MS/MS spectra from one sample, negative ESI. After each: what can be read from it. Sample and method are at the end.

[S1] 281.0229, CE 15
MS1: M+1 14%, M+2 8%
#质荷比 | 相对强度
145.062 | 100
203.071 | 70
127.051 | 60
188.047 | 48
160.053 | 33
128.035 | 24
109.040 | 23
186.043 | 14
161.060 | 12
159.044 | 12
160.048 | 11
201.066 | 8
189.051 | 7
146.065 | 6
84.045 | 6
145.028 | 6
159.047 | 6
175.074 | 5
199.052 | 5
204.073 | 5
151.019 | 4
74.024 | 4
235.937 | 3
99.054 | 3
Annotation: No confident formula. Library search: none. Eluted at 3.1 min.

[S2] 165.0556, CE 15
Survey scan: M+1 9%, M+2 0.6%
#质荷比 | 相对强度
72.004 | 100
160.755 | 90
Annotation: Ion formula probably C9H9O3-. Possibly formed in the source. Some main peaks are unassigned, so the spectrum may be mixed. Eluted at 2.4 min.

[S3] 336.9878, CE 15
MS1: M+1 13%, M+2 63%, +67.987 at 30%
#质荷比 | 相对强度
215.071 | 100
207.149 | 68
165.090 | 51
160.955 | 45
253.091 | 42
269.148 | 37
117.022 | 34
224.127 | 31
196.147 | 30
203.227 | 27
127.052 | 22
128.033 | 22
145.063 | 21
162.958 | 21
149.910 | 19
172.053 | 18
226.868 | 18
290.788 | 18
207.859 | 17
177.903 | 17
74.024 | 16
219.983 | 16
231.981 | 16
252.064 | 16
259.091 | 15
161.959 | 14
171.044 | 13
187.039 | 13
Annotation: Precursor loses C6H8O6 to 160.955. No confident formula. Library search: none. Eluted at 4.5 min.

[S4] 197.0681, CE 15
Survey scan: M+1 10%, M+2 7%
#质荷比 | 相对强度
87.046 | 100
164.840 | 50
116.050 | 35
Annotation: Ion formula probably C7H9N4O3-. Possibly formed in the source. (p = 0.72). Eluted at 1.4 min.
Peak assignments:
87.046 C4H7O2-

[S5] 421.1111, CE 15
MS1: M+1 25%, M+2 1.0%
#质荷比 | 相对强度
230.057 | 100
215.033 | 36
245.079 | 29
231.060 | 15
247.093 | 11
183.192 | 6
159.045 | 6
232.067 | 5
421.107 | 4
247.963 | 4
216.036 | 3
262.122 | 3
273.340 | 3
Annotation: Precursor loses C6H8O6 to 245.079. No confident formula. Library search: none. Eluted at 5.8 min.

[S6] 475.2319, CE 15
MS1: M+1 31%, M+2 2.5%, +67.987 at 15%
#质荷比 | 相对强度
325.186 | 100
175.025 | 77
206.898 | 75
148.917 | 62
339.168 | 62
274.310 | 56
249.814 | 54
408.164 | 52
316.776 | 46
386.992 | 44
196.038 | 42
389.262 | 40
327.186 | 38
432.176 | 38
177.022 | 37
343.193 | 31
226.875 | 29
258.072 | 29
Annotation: Ion formula probably C26H35O8-. Some main peaks are unassigned, so the spectrum may be mixed. Eluted at 8.2 min.

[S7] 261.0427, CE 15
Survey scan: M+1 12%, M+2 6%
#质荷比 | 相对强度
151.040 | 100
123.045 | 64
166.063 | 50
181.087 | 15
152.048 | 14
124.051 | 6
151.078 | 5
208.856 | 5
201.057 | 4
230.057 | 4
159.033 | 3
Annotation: Ion formula probably C10H13O6S-. (p = 0.64). Eluted at 3.9 min.
Ranked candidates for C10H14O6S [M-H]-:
(4-ethyl-2,6-dimethoxyphenyl) hydrogen sulfate, CCc1cc(OC)c(OS(=O)(=O)O)c(OC)c1: 12%
something else: 88%
Peak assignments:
181.087 C10H13O3- (loss of SO3)
151.078 C9H11O2-
151.040 C8H7O3-
123.045 C7H7O2-

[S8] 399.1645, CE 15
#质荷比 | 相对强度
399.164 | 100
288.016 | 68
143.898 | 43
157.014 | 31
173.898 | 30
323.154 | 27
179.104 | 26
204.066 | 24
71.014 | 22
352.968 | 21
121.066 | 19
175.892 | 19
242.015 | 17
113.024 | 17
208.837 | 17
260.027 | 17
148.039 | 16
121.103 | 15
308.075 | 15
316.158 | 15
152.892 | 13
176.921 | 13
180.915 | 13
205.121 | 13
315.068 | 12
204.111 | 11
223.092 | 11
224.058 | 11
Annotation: No confident formula. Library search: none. Eluted at 4.0 min.

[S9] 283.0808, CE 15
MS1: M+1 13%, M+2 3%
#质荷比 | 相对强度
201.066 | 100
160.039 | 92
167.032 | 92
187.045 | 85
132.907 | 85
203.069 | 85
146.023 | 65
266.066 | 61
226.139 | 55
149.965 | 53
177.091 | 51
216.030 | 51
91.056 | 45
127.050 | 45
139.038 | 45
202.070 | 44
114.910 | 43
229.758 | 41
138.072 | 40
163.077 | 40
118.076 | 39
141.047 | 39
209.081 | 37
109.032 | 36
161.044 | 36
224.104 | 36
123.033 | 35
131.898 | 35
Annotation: Composition C13H15O7-; not identified further. This scan alone may not settle the call. Some main peaks are unassigned, so the spectrum may be mixed. Eluted at 3.1 min.

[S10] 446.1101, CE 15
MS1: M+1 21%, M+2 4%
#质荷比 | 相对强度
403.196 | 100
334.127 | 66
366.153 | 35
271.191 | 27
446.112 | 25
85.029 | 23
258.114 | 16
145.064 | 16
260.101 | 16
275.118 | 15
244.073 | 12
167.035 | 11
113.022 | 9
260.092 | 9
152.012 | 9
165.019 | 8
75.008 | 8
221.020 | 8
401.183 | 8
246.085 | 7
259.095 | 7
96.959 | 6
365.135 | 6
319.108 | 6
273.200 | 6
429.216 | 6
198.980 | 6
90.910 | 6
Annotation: Precursor loses SO3 to 366.153. No confident formula. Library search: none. Eluted at 3.1 min.

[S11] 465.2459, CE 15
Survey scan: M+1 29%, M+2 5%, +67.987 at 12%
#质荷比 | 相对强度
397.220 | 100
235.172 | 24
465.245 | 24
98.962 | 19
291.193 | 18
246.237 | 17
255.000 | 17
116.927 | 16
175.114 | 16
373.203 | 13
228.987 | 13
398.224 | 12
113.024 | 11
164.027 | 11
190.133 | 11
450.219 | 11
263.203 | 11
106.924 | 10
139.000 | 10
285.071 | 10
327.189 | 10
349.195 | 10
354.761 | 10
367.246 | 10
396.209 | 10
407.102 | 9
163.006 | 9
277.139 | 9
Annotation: Tentative formulas, best first: C20H37N2O10-, score 0.25. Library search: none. Eluted at 7.7 min.

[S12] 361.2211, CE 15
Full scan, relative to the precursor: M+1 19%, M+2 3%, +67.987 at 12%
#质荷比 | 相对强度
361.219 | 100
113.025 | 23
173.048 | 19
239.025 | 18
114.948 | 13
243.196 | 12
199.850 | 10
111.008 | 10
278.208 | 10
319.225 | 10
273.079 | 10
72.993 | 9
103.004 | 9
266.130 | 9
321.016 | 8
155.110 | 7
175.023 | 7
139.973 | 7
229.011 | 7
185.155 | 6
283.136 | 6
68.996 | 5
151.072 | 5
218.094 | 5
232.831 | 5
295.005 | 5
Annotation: No confident formula. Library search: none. Eluted at 7.7 min.

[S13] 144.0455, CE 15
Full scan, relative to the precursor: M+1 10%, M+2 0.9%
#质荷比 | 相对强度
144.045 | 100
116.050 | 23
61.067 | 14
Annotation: Ion formula probably C9H6NO-. This scan alone may not settle the call. (p = 0.73). Eluted at 2.2 min.
Ranked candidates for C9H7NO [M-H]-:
Indole-3-carboxaldehyde, O=Cc1c[nH]c2ccccc12: 22%
1-isocyanatoethenylbenzene, C=C(N=C=O)c1ccccc1: 3%
3-Acetylbenzonitrile, CC(=O)c1cccc(C#N)c1: 3%
something else: 72%
Peak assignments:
144.045 C9H6NO- precursor
116.050 C8H6N- (loss of CO)

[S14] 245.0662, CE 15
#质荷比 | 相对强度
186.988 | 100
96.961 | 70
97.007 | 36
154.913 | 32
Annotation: Reads as multiply charged ion. This ion alone may not settle the call. (p = 0.90). Eluted at 7.4 min.

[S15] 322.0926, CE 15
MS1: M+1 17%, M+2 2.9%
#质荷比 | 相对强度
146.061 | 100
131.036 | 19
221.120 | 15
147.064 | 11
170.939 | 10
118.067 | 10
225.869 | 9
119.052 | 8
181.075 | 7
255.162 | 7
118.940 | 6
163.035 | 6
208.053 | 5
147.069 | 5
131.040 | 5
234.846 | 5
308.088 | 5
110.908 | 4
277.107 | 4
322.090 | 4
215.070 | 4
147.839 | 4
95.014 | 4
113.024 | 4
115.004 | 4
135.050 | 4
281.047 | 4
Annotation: C15H16NO7-; most likely C15H17NO7 as [M-H]-. No structure assigned. This scan alone may not settle the call. (p = 0.82). Eluted at 5.4 min.
Peak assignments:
322.090 C15H16NO7- precursor
215.070 C13H11O3-
146.061 C9H8NO-
131.036 C5H7O4-
118.067 C8H8N-

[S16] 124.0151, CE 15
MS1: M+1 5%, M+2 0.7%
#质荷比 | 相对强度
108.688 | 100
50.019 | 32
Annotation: Ion formula probably C4H2N3O2-. Possibly formed in the source. Some main peaks are unassigned, so the spectrum may be mixed. Eluted at 0.9 min.

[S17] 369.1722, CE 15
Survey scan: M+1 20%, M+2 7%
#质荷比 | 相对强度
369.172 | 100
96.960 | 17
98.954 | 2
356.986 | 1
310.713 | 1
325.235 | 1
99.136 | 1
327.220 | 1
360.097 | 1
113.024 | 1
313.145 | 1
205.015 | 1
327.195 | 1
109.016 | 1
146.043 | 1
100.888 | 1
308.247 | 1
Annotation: Tentative formulas, best first: C19H29O5S-, score 0.09. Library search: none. Eluted at 7.6 min.

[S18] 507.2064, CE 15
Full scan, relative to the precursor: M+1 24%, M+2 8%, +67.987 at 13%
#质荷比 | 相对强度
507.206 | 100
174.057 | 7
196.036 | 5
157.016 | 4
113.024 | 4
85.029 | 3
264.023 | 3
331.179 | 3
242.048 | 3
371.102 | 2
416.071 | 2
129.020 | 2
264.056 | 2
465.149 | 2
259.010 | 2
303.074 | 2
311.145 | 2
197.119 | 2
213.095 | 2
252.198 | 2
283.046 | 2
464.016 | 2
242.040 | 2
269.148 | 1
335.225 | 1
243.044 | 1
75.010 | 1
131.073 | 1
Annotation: No confident formula. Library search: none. Eluted at 4.5 min.

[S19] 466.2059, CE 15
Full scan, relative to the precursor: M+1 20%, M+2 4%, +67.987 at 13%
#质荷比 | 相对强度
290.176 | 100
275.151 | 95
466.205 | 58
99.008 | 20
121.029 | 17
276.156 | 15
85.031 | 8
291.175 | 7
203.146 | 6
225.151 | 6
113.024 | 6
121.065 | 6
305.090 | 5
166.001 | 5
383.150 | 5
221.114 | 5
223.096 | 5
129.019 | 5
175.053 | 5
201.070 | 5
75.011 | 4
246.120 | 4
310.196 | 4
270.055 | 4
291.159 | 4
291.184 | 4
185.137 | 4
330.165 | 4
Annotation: C23H32NO9-; most likely C23H33NO9 as [M-H]-. No structure assigned. This scan alone may not settle the call. (p = 0.86). Eluted at 6.2 min.
Peak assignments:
466.205 C23H32NO9- precursor
383.150 C22H23O6- (loss of CH9NO3)
305.090 C12H17O9-
291.175 C21H23O-
291.159 C17H23O4-
290.176 C17H24NO3-
275.151 C13H23O6-
225.151 C13H21O3-
223.096 C12H15O4-
203.146 C14H19O-
201.070 C16H9-
129.019 C5H5O4-
121.065 C8H9O-
121.029 C7H5O2-
113.024 C5H5O3-
99.008 C4H3O3-
85.031 C4H5O2-

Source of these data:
Mass spectrometer: Waters SYNAPT G2-S
